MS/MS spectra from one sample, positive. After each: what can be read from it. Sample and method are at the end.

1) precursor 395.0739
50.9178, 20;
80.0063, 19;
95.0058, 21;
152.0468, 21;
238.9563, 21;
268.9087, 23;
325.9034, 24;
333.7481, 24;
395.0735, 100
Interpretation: The ion is C16H20KO9+. Another ion of the same compound would help confirm this. Some main peaks are unassigned, so the spectrum may be mixed.

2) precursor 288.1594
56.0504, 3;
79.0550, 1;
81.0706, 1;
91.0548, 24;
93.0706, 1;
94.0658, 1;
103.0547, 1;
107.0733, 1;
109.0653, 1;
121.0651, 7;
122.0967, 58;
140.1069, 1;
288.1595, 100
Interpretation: [M+H]+ of C17H21NO3; best candidate, uncertain: CN1C2C=CC1CC(OC(=O)C(CO)c1ccccc1)C2.
Structure candidates, most likely first: CN1C2C=CC1CC(OC(=O)C(CO)c1ccccc1)C2 as [M+H]+ (51%); Anisodamine, CN1C2CC(OC(=O)C(CO)c3ccccc3)CC1C(O)C2 as [M+H-H2O]+ (5%); CN1C2CCC23C(OC(=O)C(CO)c2ccccc2)CC13 as [M+H]+ (3%); none of these (41%)
Peak formulas, by exact mass: 288.1595 C17H22NO3+ precursor; 122.0967 C8H12N+; 121.0651 C8H9O+; 91.0548 C7H7+; 56.0504 C3H6N+

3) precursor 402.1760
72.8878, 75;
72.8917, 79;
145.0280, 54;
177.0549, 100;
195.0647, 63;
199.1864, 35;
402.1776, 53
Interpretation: Tentative composition C18H28NO9+. A better scan would help confirm this.

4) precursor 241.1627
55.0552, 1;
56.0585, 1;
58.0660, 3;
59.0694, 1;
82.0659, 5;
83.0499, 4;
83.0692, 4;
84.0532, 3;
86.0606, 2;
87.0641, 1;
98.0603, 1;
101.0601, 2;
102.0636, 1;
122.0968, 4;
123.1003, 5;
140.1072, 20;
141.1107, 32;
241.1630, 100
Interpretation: The ion is C13H22NO3+. The selected precursor is its M+1 isotope peak.

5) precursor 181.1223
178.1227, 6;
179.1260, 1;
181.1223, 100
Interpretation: The ion is C11H17O2+. A better scan would help confirm this.

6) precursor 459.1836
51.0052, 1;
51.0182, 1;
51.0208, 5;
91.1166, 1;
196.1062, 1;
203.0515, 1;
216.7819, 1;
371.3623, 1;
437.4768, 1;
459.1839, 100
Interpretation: The ion is C19H32NaO11+. Another ion of the same compound would help confirm this.

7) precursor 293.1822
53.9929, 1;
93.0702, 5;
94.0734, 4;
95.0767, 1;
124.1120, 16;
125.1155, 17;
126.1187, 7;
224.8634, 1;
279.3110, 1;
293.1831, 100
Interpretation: Fragments with one fitting formula: 124.1120 C8H14N+, 93.0702 C7H9+.

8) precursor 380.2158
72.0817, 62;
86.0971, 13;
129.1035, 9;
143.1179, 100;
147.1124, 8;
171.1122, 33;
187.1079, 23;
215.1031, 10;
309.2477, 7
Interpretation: Fragments with one fitting formula: 143.1179 C7H15N2O+, 86.0971 C5H12N+.

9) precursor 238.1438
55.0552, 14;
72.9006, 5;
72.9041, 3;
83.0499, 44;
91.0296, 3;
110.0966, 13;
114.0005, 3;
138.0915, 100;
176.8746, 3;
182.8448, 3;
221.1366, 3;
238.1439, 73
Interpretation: Likely formula C13H19NO3 ([M+H]+, ion C13H20NO3+).
Structure candidates for C13H19NO3 [M+H]+, most likely first: CC=C(C)C(=O)OC1CC2C3OC3C(C1)N2C (11%); CC=C(C)C(=O)OCC1=CCN2CC(O)CC12 (9%); 9-Senecioylretronecine, CC(C)=CC(=O)OCC1=CCN2CCC(O)C12 (5%); none of these (75%)
Peak formulas, by exact mass: 238.1439 C13H20NO3+ precursor; 138.0915 C8H12NO+; 110.0966 C7H12N+; 83.0499 C5H7O+; 55.0552 C4H7+

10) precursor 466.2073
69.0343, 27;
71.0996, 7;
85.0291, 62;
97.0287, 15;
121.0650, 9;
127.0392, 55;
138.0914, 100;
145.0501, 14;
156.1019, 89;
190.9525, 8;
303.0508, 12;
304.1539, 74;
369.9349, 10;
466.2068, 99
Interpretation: Likely formula C23H31NO9 ([M+H]+, ion C23H32NO9+).
Peak formulas, by exact mass: 466.2068 C23H32NO9+ precursor; 156.1019 C8H14NO2+; 145.0501 C6H9O4+; 138.0914 C8H12NO+; 127.0392 C6H7O3+; 121.0650 C8H9O+; 97.0287 C5H5O2+; 85.0291 C4H5O2+; 69.0343 C4H5O+

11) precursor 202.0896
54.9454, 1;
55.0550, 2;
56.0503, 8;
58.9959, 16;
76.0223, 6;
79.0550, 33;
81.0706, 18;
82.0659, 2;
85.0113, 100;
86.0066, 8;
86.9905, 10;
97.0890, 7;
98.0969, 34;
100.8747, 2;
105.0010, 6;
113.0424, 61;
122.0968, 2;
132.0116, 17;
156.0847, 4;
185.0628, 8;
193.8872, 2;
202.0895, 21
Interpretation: Likely formula C9H15NO2S ([M+H]+, ion C9H16NO2S+).
Structure candidates for C9H15NO2S [M+H]+, most likely first: C=CCCCC1NC(C(=O)O)CS1 (in silico) (14%); none of these (86%)
Peak formulas, by exact mass: 202.0895 C9H16NO2S+ precursor; 185.0628 C9H13O2S+; 156.0847 C8H14NS+; 132.0116 C4H6NO2S+; 113.0424 C6H9S+; 105.0010 C3H5O2S+; 98.0969 C6H12N+; 86.9905 C3H3OS+; 86.0066 C3H4NS+; 85.0113 C4H5S+; 81.0706 C6H9+; 79.0550 C6H7+; 76.0223 C2H6NS+; 58.9959 C2H3S+; 56.0503 C3H6N+

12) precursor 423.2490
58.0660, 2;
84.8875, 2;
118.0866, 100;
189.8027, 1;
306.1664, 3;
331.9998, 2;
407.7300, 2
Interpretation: Tentative composition C22H35N2O6+.
Structure candidates for C22H34N2O6 [M+H]+, most likely first: Baciphelacin, CCC(N)C(O)C(O)C(C)C(=O)NC(CC(C)C)C1Cc2cccc(O)c2C(=O)O1 (22%); none of these (78%)
Peak formulas, by exact mass: 118.0866 C5H12NO2+

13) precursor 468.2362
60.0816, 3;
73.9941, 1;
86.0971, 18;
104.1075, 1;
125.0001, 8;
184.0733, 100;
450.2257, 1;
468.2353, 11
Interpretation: Tentatively the lipid LPC 12:2;O2 (C20H38NO9P, [M+H]+).
Peak formulas, by exact mass: 468.2353 C20H39NO9P+ precursor; 184.0733 C5H15NO4P+; 125.0001 C2H6O4P+; 86.0971 C5H12N+

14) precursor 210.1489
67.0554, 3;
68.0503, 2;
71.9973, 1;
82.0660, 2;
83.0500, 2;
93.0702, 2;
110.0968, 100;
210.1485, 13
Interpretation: Likely formula C12H19NO2 ([M+H]+, ion C12H20NO2+).
Structure candidates for C12H19NO2 [M+H]+, most likely first: 3-Tigloyloxynortropane, CC=C(C)C(=O)OC1CC2CCC(C1)N2 (21%); none of these (79%)
Peak formulas, by exact mass: 210.1485 C12H20NO2+ precursor; 110.0968 C7H12N+

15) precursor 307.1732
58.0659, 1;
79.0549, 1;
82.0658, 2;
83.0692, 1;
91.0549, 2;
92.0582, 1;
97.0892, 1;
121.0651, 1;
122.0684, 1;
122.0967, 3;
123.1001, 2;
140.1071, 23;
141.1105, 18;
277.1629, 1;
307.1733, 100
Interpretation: Likely formula C17H23NO4 ([M+H]+, ion C17H24NO4+). The selected precursor is its M+1 isotope peak.

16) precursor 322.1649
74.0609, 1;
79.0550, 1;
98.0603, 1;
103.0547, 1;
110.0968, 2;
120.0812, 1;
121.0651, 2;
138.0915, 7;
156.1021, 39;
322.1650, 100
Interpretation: [M+H]+ of C17H23NO5; best candidate, uncertain: CN1C2CC(OC(=O)C(CO)c3ccccc3)CC1C(O)C2O.
Structure candidates for C17H23NO5 [M+H]+, most likely first: CN1C2CC(OC(=O)C(CO)c3ccccc3)CC1C(O)C2O (56%); none of these (44%)
Peak formulas, by exact mass: 322.1650 C17H24NO5+ precursor; 156.1021 C8H14NO2+; 138.0915 C8H12NO+; 121.0651 C8H9O+; 110.0968 C7H12N+

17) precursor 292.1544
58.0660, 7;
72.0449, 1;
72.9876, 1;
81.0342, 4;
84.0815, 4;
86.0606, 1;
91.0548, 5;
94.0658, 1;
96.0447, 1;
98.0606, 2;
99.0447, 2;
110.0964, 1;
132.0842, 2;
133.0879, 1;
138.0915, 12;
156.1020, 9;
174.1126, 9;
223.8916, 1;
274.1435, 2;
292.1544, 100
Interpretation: [M+H]+ of C16H21NO4; a weak lead is CN1C2CC(OC(=O)Cc3ccccc3)CC1C(O)C2O or something close to it.
Structure candidates for C16H21NO4 [M+H]+, most likely first: CN1C2CC(OC(=O)Cc3ccccc3)CC1C(O)C2O (21%); CN1C2CC(O)CC1C(OC(=O)Cc1ccccc1)C2O (in silico) (4%); none of these (75%)
Peak formulas, by exact mass: 292.1544 C16H22NO4+ precursor; 174.1126 C8H16NO3+; 156.1020 C8H14NO2+; 138.0915 C8H12NO+; 110.0964 C7H12N+; 99.0447 C5H7O2+; 98.0606 C5H8NO+; 96.0447 C5H6NO+; 94.0658 C6H8N+; 91.0548 C7H7+; 86.0606 C4H8NO+; 84.0815 C5H10N+; 81.0342 C5H5O+; 72.0449 C3H6NO+; 58.0660 C3H8N+

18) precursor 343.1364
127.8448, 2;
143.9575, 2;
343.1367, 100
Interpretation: The ion is C14H24NaO8+. Another ion of the same compound would help confirm this.

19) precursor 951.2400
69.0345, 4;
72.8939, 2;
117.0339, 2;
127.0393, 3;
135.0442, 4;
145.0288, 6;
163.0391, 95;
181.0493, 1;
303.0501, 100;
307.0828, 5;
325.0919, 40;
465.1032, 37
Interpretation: [M+H]+ of C42H46O25; a weak lead is O=C(C=Cc1ccc(O)c(O)c1)OCC1OC(OC2C(Oc3c(-c4ccc(O)c(O)c4)oc4cc(OC5OC(CO)C(O)C(O)C5O)cc(O)c4c3=O)OC(CO)C(O)C2O)C(O)C(O)C1O or something close to it. Likely class: Flavonoids.
Structure candidates for C42H46O25 [M+H]+, most likely first: O=C(C=Cc1ccc(O)c(O)c1)OCC1OC(OC2C(Oc3c(-c4ccc(O)c(O)c4)oc4cc(OC5OC(CO)C(O)C(O)C5O)cc(O)c4c3=O)OC(CO)C(O)C2O)C(O)C(O)C1O (17%); Quercetin 3-(2-caffeoylsophoroside) 7-glucoside, O=C(C=Cc1ccc(O)c(O)c1)OC1C(OC2C(Oc3c(-c4ccc(O)c(O)c4)oc4cc(OC5OC(CO)C(O)C(O)C5O)cc(O)c4c3=O)OC(CO)C(O)C2O)OC(CO)C(O)C1O (8%); O=C(C=Cc1ccc(O)c(O)c1)OCC1OC(Oc2c(-c3ccc(O)c(O)c3)oc3cc(OC4OC(CO)C(O)C(O)C4O)cc(O)c3c2=O)C(OC2OC(CO)C(O)C(O)C2O)C(O)C1O (in silico) (4%); none of these (71%)
Peak formulas, by exact mass: 465.1032 C21H21O12+; 325.0919 C15H17O8+; 307.0828 C15H15O7+; 303.0501 C15H11O7+; 163.0391 C9H7O3+; 145.0288 C9H5O2+; 135.0442 C8H7O2+

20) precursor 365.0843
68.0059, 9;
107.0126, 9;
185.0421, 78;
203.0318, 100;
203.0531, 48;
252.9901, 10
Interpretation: Losses from the precursor: C6H10O5 to 203.0318. Ranked ion formulas (unconfirmed): C15H18NaO9+ 0.76. The first would be C15H18O9 as [M+Na]+. Under C15H18NaO9+: fragments: 203.0531 C6H12NaO6+, 203.0318 C9H8NaO4+, 185.0421 C6H10NaO5+.

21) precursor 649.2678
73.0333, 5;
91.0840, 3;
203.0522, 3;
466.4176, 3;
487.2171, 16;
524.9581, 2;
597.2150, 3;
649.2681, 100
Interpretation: Tentative composition C27H46NaO16+.
Peak formulas, by exact mass: 649.2681 C27H46NaO16+ precursor; 487.2171 C21H36NaO11+; 203.0522 C6H12NaO6+

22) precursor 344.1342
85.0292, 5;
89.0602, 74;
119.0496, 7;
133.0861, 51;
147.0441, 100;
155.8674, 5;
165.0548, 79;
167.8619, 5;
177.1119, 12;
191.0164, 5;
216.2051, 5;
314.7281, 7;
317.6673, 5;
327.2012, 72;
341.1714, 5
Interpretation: [M+NH4]+ of C15H18O8; probably O=C(O)C=Cc1ccc(OC2OC(CO)C(O)C(O)C2O)cc1 or a near isomer.
Structure candidates for C15H18O8 [M+NH4]+, most likely first: O=C(O)C=Cc1ccc(OC2OC(CO)C(O)C(O)C2O)cc1 (37%); O=C(C=Cc1ccccc1O)OC1OC(CO)C(O)C(O)C1O (10%); Coumaroyl Hexoside, O=C(C=Cc1ccc(O)cc1)OC1OC(CO)C(O)C(O)C1O (6%); none of these (47%)
Peak formulas, by exact mass: 177.1119 C8H17O4+; 165.0548 C9H9O3+; 147.0441 C9H7O2+; 133.0861 C6H13O3+; 119.0496 C8H7O+; 89.0602 C4H9O2+; 85.0292 C4H5O2+
